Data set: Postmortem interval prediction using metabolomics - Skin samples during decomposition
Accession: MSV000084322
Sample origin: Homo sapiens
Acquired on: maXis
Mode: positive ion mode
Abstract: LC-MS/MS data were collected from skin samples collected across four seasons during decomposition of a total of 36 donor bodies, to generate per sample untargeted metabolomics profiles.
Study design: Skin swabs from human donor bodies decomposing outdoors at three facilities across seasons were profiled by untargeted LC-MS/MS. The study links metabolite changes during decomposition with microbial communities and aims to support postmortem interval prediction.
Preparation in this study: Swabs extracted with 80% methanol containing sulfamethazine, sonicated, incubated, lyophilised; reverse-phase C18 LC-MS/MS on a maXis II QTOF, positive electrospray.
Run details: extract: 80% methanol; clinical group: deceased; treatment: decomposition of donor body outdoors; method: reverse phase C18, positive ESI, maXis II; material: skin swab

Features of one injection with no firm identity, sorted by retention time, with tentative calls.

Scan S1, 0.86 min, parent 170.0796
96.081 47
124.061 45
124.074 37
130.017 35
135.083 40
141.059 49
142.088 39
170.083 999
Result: Tentative composition C8H12NO3+. This scan alone may not settle the call.

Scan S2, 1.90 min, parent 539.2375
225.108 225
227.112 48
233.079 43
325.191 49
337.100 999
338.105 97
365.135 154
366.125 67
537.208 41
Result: Tentative formulas, best first: C29H35N2O8+ (score 0.08, explains 80%).

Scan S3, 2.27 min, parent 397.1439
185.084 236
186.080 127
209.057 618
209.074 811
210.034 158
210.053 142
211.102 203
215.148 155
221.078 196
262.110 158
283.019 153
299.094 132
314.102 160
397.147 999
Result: No annotation.

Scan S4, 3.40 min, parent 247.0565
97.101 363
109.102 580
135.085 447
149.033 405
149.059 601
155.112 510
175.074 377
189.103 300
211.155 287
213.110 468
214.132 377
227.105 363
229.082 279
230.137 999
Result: Unknown.
